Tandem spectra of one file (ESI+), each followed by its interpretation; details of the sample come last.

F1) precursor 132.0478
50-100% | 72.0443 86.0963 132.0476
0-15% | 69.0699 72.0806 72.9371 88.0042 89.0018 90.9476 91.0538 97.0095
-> Fragments with one fitting formula: 72.0443 C3H6NO+, 69.0699 C5H9+. RT = 259 s

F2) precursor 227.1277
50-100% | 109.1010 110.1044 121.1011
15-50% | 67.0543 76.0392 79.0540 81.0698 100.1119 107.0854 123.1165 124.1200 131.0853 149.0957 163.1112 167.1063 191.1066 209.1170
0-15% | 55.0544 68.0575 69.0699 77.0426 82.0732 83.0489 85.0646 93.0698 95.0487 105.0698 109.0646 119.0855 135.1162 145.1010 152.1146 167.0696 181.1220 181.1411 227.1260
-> Ion C12H19O4+, likely [M+H]+ of C12H18O4; structure open. RT = 261 s.
Assigned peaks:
- 55.0544 C4H7+
- 67.0543 C5H7+
- 69.0699 C5H9+
- 79.0540 C6H7+
- 81.0698 C6H9+
- 83.0489 C5H7O+
- 85.0646 C5H9O+
- 93.0698 C7H9+
- 95.0487 C6H7O+
- 105.0698 C8H9+
- 107.0854 C8H11+
- 109.0646 C7H9O+
- 109.1010 C8H13+
- 119.0855 C9H11+
- 121.1011 C9H13+
- 123.1165 C9H15+
- 131.0853 C10H11+
- 135.1162 C10H15+
- 145.1010 C11H13+
- 149.0957 C10H13O+
- 163.1112 C11H15O+
- 167.0696 C9H11O3+
- 167.1063 C10H15O2+
- 181.1220 C11H17O2+
- 191.1066 C12H15O2+
- 209.1170 C12H17O3+
- 227.1260 precursor

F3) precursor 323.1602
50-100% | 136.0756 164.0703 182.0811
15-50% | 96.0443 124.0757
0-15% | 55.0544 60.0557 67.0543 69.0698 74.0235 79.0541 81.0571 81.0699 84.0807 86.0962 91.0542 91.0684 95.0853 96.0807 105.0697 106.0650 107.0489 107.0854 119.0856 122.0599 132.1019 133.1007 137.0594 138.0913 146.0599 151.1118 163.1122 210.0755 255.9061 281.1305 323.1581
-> Fragments with one fitting formula: 136.0756 C8H10NO+, 124.0757 C7H10NO+, 96.0807 C6H10N+, 96.0443 C5H6NO+, 86.0962 C5H12N+, 81.0699 C6H9+, 79.0541 C6H7+, 69.0698 C5H9+. Formula candidates: C16H23N2O5+ (97% of fragment height). RT = 257 s

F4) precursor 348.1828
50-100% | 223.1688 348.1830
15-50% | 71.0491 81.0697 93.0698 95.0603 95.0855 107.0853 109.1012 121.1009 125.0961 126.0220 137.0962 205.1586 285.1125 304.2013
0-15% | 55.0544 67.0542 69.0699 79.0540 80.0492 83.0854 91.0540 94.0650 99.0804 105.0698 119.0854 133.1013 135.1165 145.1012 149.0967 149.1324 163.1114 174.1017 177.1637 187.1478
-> Best ion formula, uncertain: C16H30NO5S+. A better scan would help confirm this. RT = 264 s.
Assigned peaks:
- 55.0544 C4H7+
- 67.0542 C5H7+
- 69.0699 C5H9+
- 71.0491 C4H7O+
- 79.0540 C6H7+
- 80.0492 C5H6N+
- 81.0697 C6H9+
- 83.0854 C6H11+
- 91.0540 C7H7+
- 93.0698 C7H9+
- 94.0650 C6H8N+
- 95.0855 C7H11+
- 99.0804 C6H11O+
- 105.0698 C8H9+
- 107.0853 C8H11+
- 109.1012 C8H13+
- 119.0854 C9H11+
- 121.1009 C9H13+
- 125.0961 C8H13O+
- 126.0220 C2H8NO3S+
- 133.1013 C10H13+
- 135.1165 C10H15+
- 137.0962 C9H13O+
- 145.1012 C11H13+
- 149.0967 C10H13O+
- 149.1324 C11H17+
- 163.1114 C11H15O+
- 177.1637 C13H21+
- 187.1478 C14H19+
- 205.1586 C14H21O+
- 223.1688 C14H23O2+
- 348.1830 precursor

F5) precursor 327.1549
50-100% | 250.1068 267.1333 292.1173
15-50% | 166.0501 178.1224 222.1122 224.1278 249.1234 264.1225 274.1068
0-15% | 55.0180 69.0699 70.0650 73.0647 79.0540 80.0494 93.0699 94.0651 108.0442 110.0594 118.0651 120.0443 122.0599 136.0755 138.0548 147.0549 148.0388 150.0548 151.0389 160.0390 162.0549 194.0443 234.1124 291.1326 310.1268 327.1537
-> Ion C15H23N2O6+, likely [M+H]+ of C15H22N2O6; structure open. RT = 259 s.
Assigned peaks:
- 55.0180 C3H3O+
- 69.0699 C5H9+
- 70.0650 C4H8N+
- 73.0647 C4H9O+
- 79.0540 C6H7+
- 80.0494 C5H6N+
- 93.0699 C7H9+
- 94.0651 C6H8N+
- 108.0442 C6H6NO+
- 110.0594 C6H8NO+
- 118.0651 C8H8N+
- 120.0443 C7H6NO+
- 122.0599 C7H8NO+
- 136.0755 C8H10NO+
- 138.0548 C7H8NO2+
- 147.0549 C8H7N2O+
- 148.0388 C8H6NO2+
- 150.0548 C8H8NO2+
- 151.0389 C8H7O3+
- 160.0390 C9H6NO2+
- 162.0549 C9H8NO2+
- 166.0501 C8H8NO3+
- 178.1224 C11H16NO+
- 194.0443 C9H8NO4+
- 222.1122 C12H16NO3+
- 224.1278 C12H18NO3+
- 234.1124 C13H16NO3+
- 249.1234 C13H17N2O3+
- 250.1068 C13H16NO4+
- 264.1225 C14H18NO4+
- 267.1333 C13H19N2O4+
- 274.1068 C15H16NO4+
- 291.1326 C15H19N2O4+
- 292.1173 C15H18NO5+
- 327.1537 precursor

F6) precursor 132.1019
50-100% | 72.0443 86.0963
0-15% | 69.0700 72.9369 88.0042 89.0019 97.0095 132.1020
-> [M+H]+ of C6H13NO2; a weak lead is Leucine, CC(C)CC(N)C(=O)O or something close to it. Class: Carboxylic acids and derivatives. RT = 256 s.
Assigned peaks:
- 72.0443 C3H6NO+
- 86.0963 C5H12N+
- 132.1020 precursor
Candidates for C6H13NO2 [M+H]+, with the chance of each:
- Leucine, CC(C)CC(N)C(=O)O: 0.68
- Isoleucine, CCC(C)C(N)C(=O)O: 0.04
- none of these: 0.28

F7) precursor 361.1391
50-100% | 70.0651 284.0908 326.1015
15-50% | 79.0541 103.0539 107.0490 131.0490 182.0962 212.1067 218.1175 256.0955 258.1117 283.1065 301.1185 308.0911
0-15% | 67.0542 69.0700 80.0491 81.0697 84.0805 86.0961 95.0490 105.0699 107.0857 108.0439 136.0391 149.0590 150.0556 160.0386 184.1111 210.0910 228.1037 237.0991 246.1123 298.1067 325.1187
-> Best ion formula, uncertain: C18H21N2O6+. A better scan would help confirm this. RT = 259 s.
Assigned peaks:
- 67.0542 C5H7+
- 69.0700 C5H9+
- 70.0651 C4H8N+
- 79.0541 C6H7+
- 80.0491 C5H6N+
- 81.0697 C6H9+
- 84.0805 C5H10N+
- 86.0961 C5H12N+
- 95.0490 C6H7O+
- 103.0539 C8H7+
- 105.0699 C8H9+
- 107.0490 C7H7O+
- 107.0857 C8H11+
- 108.0439 C6H6NO+
- 131.0490 C9H7O+
- 136.0391 C7H6NO2+
- 149.0590 C9H9O2+
- 150.0556 C8H8NO2+
- 160.0386 C9H6NO2+
- 182.0962 C13H12N+
- 184.1111 C13H14N+
- 210.0910 C14H12NO+
- 212.1067 C14H14NO+
- 218.1175 C13H16NO2+
- 246.1123 C14H16NO3+
- 256.0955 C15H14NO3+
- 258.1117 C15H16NO3+
- 283.1065 C16H15N2O3+
- 284.0908 C16H14NO4+
- 298.1067 C17H16NO4+
- 301.1185 C16H17N2O4+
- 308.0911 C18H14NO4+
- 325.1187 C18H17N2O4+
- 326.1015 C18H16NO5+

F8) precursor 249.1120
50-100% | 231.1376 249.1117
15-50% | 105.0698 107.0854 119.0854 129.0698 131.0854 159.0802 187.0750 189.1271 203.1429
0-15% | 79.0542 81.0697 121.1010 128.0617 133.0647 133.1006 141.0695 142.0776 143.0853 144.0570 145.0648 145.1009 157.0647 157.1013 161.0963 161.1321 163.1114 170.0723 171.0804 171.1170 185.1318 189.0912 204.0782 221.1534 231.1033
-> Best ion formula, uncertain: C14H17O4+. RT = 263 s.
Assigned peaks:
- 79.0542 C6H7+
- 81.0697 C6H9+
- 105.0698 C8H9+
- 107.0854 C8H11+
- 119.0854 C9H11+
- 121.1010 C9H13+
- 128.0617 C10H8+•
- 129.0698 C10H9+
- 131.0854 C10H11+
- 133.0647 C9H9O+
- 133.1006 C10H13+
- 141.0695 C11H9+
- 143.0853 C11H11+
- 144.0570 C10H8O+•
- 145.0648 C10H9O+
- 145.1009 C11H13+
- 157.0647 C11H9O+
- 157.1013 C12H13+
- 159.0802 C11H11O+
- 161.0963 C11H13O+
- 161.1321 C12H17+
- 163.1114 C11H15O+
- 170.0723 C12H10O+•
- 171.0804 C12H11O+
- 171.1170 C13H15+
- 187.0750 C12H11O2+
- 189.0912 C12H13O2+
- 204.0782 C12H12O3+•
- 249.1117 precursor

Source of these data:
Sample origin: Mus musculus
Instrument: Q Exactive
Study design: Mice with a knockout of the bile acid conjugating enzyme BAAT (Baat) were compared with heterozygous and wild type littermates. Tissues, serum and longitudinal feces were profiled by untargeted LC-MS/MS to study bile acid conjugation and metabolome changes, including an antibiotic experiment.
Extract: 70% methanol
Genotype: heterozygous Baat knockout
Material: feces
Data set: BAAT knockout mouse metabolome
